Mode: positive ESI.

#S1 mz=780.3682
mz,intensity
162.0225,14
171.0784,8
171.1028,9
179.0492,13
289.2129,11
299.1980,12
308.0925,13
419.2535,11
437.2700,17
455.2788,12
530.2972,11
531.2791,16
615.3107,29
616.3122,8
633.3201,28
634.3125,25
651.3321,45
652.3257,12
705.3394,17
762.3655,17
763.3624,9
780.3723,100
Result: Losses from the precursor: C2H5NO2 to 705.3394, C6H10O4 to 634.3125. Low-mass fragments fit 171.1028 C9H15O3+. Elutes at 4.5 min.

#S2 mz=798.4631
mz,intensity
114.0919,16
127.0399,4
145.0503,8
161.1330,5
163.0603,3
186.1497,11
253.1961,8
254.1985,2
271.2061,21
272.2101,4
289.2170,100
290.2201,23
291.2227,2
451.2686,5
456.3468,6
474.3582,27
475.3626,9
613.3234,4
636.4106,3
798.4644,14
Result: Likely formula C41H67NO14 ([M+H]+, ion C41H68NO14+). Class: Steroids and steroid derivatives. Elutes at 4.6 min.
Annotated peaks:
  114.0919: C6H12NO+
  145.0503: C6H9O4+
  161.1330: C12H17+
  186.1497: C10H20NO2+
  253.1961: C19H25+
  271.2061: C19H27O+
  289.2170: C19H29O2+
  451.2686: C25H39O7+
  474.3582: C29H48NO4+
  613.3234: C31H49O12+ (loss of C10H19NO2)
  798.4644: C41H68NO14+ precursor

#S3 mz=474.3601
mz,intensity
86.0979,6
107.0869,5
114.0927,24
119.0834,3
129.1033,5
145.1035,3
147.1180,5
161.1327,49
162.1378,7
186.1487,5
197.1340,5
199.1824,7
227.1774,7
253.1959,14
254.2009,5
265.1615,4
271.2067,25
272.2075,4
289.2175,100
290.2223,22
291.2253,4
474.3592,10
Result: The ion is C29H48NO4+. A better scan would help confirm this. Elutes at 4.6 min.
Annotated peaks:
  107.0869: C8H11+
  114.0927: C6H12NO+
  147.1180: C11H15+
  161.1327: C12H17+
  186.1487: C10H20NO2+
  197.1340: C15H17+
  253.1959: C19H25+
  271.2067: C19H27O+
  289.2175: C19H29O2+ (loss of C10H19NO2)
  474.3592: C29H48NO4+ precursor

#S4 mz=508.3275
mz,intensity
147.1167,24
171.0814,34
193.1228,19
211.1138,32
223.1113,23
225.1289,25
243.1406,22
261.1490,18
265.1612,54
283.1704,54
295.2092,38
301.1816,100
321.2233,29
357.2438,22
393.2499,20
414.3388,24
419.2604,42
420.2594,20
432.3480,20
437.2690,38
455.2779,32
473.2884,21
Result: Low-mass fragments fit 147.1167 C11H15+. Elutes at 4.6 min.

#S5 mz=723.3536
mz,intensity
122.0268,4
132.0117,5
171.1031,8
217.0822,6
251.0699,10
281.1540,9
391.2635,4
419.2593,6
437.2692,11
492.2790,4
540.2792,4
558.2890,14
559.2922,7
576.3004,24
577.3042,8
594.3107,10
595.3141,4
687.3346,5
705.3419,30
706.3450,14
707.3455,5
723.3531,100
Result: Losses from the precursor: H2O to 705.3419, 2 H2O to 687.3346, C5H7NO3 to 594.3107. Low-mass fragments fit 171.1031 C9H15O3+. Elutes at 4.6 min.

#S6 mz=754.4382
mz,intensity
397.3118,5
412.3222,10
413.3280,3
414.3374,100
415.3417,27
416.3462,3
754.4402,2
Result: Ion formula probably C39H64NO13+. Elutes at 4.6 min.
Annotated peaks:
  397.3118: C27H41O2+
  412.3222: C27H42NO2+
  414.3374: C27H44NO2+
  754.4402: C39H64NO13+ precursor

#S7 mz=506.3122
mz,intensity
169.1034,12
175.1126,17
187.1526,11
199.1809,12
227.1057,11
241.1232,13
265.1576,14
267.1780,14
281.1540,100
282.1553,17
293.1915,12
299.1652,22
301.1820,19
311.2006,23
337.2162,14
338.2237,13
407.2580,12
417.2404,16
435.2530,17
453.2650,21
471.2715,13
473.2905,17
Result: Likely formula C28H40O7 ([M+NH4]+, ion C28H44NO7+). Elutes at 4.7 min.

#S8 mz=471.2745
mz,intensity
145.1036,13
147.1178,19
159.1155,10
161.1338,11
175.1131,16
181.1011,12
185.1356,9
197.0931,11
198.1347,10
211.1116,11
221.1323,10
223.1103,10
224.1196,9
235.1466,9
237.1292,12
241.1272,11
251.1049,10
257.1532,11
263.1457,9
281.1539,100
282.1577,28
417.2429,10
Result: Ion formula probably C28H39O6+. Elutes at 4.7 min.
Annotated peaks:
  147.1178: C11H15+
  161.1338: C12H17+
  175.1131: C12H15O+
  181.1011: C14H13+
  211.1116: C15H15O+
  221.1323: C17H17+
  237.1292: C17H17O+
  281.1539: C19H21O2+ (loss of C9H18O4)
  417.2429: C28H33O3+ (loss of 3 H2O)
Chance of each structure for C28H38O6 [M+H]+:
  0.21 Withanone, CC1=C(C)C(=O)OC(C(C)C2(O)CCC3C4C5OC5C5(O)CC=CC(=O)C5(C)C4CCC32C)C1
  0.06 jaborosalactone L, CC1=C(C)C(=O)OC(C(C)C2(O)CCC3C4CC5OC56CC=CC(=O)C6(CO)C4CCC32C)C1
  0.04 CC1=C(C)C(=O)OC(C(C)C2(O)CCC3C4C(O)C5OC56CC=CC(=O)C6(C)C4CCC32C)C1
  0.03 CC1=C(C)C(=O)OC(C(C)C2(O)CCC3(O)C4CC=C5C(O)C=CC(=O)C5(C)C4CCC23C)C1
  0.66 something else

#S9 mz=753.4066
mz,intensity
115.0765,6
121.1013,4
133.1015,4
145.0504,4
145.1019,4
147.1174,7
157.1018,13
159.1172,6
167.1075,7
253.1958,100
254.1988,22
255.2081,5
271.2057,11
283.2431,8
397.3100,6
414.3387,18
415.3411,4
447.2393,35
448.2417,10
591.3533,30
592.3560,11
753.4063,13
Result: Likely formula C39H60O14 ([M+H]+, ion C39H61O14+). Class: Steroids and steroid derivatives. Elutes at 4.7 min.
Annotated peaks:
  115.0765: C6H11O2+
  147.1174: C11H15+
  157.1018: C12H13+
  159.1172: C12H15+
  167.1075: C10H15O2+
  253.1958: C19H25+
  271.2057: C19H27O+
  283.2431: C21H31+
  397.3100: C27H41O2+
  447.2393: C25H35O7+
  591.3533: C33H51O9+ (loss of C6H10O5)
  753.4063: C39H61O14+ precursor

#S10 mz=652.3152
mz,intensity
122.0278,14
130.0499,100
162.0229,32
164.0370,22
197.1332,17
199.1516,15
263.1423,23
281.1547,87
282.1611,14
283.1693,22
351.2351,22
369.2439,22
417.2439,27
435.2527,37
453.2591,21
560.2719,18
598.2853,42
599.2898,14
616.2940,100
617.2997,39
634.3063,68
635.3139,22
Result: Likely formula C33H49NO10S ([M+H]+, ion C33H50NO10S+). Elutes at 4.8 min.
Annotated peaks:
  122.0278: C3H8NO2S+
  130.0499: C5H8NO3+
  162.0229: C5H8NO3S+
  197.1332: C15H17+
  199.1516: C12H23S+
  281.1547: C19H21O2+
  283.1693: C19H23O2+
  369.2439: C24H33O3+
  435.2527: C28H35O4+
  560.2719: C30H42NO7S+ (loss of C3H8O3)
  598.2853: C33H44NO7S+ (loss of 3 H2O)
  616.2940: C33H46NO8S+ (loss of 2 H2O)
  634.3063: C33H48NO9S+ (loss of H2O)
  635.3139: C33H49NO9S+•

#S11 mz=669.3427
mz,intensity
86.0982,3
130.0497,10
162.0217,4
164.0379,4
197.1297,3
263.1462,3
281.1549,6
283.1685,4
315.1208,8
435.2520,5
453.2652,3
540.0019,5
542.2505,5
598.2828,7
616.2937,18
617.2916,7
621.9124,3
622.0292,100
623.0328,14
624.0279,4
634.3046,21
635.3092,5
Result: Ion formula probably C33H53N2O10S+. This ion alone may not settle the call. Some main peaks are unassigned, so the spectrum may be mixed. Elutes at 4.8 min.

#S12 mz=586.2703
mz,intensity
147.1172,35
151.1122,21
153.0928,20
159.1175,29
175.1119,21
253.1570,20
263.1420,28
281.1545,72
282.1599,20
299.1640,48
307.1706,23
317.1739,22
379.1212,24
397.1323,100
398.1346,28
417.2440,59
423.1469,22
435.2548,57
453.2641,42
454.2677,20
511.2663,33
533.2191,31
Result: Low-mass fragments fit 159.1175 C12H15+, 147.1172 C11H15+. Elutes at 4.8 min.

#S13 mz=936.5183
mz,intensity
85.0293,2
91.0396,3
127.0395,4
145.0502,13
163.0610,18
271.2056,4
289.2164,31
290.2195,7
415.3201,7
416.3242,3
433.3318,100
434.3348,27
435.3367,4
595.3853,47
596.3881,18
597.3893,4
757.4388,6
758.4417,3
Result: Tentatively CC1CCC2(OC1)OC1CC3C4CCC5CC(OC6OC(CO)C(OC7OC(CO)C(O)C(O)C7OC7OC(CO)C(O)C(O)C7O)C(O)C6O)C(O)CC5(C)C4CCC3(C)C1C2C or a related isomer (C45H74O19, [M+NH4]+). Elutes at 4.8 min.
Annotated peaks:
  127.0395: C6H7O3+
  145.0502: C6H9O4+
  163.0610: C6H11O5+
  289.2164: C19H29O2+
  415.3201: C27H43O3+
  433.3318: C27H45O4+
  595.3853: C33H55O9+
  757.4388: C39H65O14+ (loss of C6H13NO5)

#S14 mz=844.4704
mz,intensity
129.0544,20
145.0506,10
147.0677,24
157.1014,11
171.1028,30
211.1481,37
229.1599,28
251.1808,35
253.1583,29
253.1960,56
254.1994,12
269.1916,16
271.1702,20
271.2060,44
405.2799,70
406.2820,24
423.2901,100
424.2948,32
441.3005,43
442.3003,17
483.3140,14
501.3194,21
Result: Ion formula probably C42H70NO16+. Elutes at 4.8 min.
Annotated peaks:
  129.0544: C6H9O3+
  145.0506: C6H9O4+
  157.1014: C12H13+
  171.1028: C9H15O3+
  211.1481: C16H19+
  229.1599: C16H21O+
  251.1808: C19H23+
  253.1960: C19H25+
  269.1916: C19H25O+
  271.1702: C18H23O2+
  271.2060: C19H27O+
  405.2799: C28H37O2+
  423.2901: C28H39O3+
  441.3005: C28H41O4+
  483.3140: C30H43O5+

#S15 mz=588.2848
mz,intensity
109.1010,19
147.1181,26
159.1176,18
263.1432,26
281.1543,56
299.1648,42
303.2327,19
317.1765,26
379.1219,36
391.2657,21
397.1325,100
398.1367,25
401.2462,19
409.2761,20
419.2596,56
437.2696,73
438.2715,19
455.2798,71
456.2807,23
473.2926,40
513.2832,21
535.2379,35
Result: Low-mass fragments fit 159.1176 C12H15+, 147.1181 C11H15+, 109.1010 C8H13+. Elutes at 4.9 min.

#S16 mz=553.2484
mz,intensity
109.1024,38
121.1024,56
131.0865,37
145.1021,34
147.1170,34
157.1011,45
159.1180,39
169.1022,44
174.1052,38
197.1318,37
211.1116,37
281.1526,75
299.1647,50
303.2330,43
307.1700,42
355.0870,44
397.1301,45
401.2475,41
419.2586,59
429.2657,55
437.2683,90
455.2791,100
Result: Candidate ion formulas, none certain: C28H43O7P2+ (95% of fragment height). Top candidate: [M+H]+ of C28H42O7P2. If C28H43O7P2+: fragment formulas: 437.2683 C28H37O4+, 355.0870 C16H21O5P2+, 307.1700 C21H23O2+, 303.2330 C20H31O2+, 299.1647 C19H23O3+, 211.1116 C15H15O+, 197.1318 C8H22O3P+, 169.1022 C13H13+, 159.1180 C12H15+, 157.1011 C12H13+, 147.1170 C11H15+, 145.1021 C11H13+, 131.0865 C10H11+, 121.1024 C9H13+, 109.1024 C8H13+. Elutes at 4.9 min.

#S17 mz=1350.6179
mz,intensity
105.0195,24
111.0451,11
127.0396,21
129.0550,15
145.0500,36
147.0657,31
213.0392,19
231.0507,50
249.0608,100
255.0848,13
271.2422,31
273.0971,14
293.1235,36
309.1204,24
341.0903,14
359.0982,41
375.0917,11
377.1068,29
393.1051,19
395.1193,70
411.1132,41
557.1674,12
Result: Low-mass fragments fit 127.0396 C6H7O3+, 111.0451 C6H7O2+, 105.0195 C3H5O4+. Elutes at 5.0 min.

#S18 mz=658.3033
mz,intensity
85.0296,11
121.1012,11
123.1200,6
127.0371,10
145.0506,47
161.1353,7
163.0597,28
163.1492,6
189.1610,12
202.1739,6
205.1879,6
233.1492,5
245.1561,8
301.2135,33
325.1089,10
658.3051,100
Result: Likely formula C33H49NO9S ([M+Na]+, ion C33H49NNaO9S+). This ion alone may not settle the call. Elutes at 5.1 min.
Annotated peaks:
  85.0296: C4H5O2+
  121.1012: C9H13+
  127.0371: C4H8NaO3+
  145.0506: C6H9O4+
  163.1492: C12H19+
  301.2135: C18H30NaO2+
  658.3051: C33H49NNaO9S+ precursor

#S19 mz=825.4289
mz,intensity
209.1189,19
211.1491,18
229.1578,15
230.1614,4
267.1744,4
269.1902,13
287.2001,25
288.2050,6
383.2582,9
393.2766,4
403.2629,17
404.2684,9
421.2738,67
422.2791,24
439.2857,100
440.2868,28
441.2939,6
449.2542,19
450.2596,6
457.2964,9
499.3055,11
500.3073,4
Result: Likely formula C42H64O16 ([M+H]+, ion C42H65O16+). Elutes at 5.1 min.
Annotated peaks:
  209.1189: C12H17O3+
  211.1491: C16H19+
  267.1744: C19H23O+
  269.1902: C19H25O+
  383.2582: C25H35O3+
  403.2629: C28H35O2+
  421.2738: C28H37O3+
  439.2857: C28H39O4+
  449.2542: C25H37O7+
  457.2964: C28H41O5+
  499.3055: C30H43O6+

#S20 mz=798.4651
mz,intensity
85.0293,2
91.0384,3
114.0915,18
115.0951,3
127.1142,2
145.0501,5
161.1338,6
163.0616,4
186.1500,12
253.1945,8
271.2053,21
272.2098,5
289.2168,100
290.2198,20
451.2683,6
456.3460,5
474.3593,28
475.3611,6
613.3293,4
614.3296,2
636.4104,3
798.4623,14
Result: Likely formula C41H67NO14 ([M+H]+, ion C41H68NO14+). Elutes at 5.3 min.
Annotated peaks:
  114.0915: C6H12NO+
  145.0501: C6H9O4+
  161.1338: C12H17+
  163.0616: C6H11O5+
  186.1500: C10H20NO2+
  271.2053: C19H27O+
  289.2168: C19H29O2+
  474.3593: C29H48NO4+
  798.4623: C41H68NO14+ precursor

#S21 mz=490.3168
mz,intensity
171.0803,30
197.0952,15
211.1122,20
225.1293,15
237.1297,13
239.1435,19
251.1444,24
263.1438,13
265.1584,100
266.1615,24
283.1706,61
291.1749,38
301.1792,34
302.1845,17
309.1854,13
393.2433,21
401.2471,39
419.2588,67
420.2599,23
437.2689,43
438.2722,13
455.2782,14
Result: Likely formula C28H40O6 ([M+NH4]+, ion C28H44NO6+). Elutes at 5.3 min.
Annotated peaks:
  171.0803: C12H11O+
  211.1122: C15H15O+
  225.1293: C16H17O+
  239.1435: C17H19O+
  251.1444: C18H19O+
  263.1438: C19H19O+
  265.1584: C19H21O+
  283.1706: C19H23O2+
  393.2433: C26H33O3+ (loss of C2H11NO3)
  401.2471: C28H33O2+ (loss of H11NO4)
  419.2588: C28H35O3+ (loss of H9NO3)
  437.2689: C28H37O4+ (loss of 2 H2O + NH3)

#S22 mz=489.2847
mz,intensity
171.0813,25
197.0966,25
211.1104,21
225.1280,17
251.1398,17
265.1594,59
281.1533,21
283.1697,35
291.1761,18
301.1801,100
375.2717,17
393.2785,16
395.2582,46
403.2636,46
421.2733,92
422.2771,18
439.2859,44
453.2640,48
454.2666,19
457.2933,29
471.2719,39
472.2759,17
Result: Losses from the precursor: 2 H2O to 453.2640. Elutes at 5.4 min.

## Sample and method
Source given for the study: food metagenome
Instrument: maXis
Run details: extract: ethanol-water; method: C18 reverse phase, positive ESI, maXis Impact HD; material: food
Data set: GFOP - Food - Plate1-26;28
Tags: Food, Global FoodOmics, GFOP, Beverage
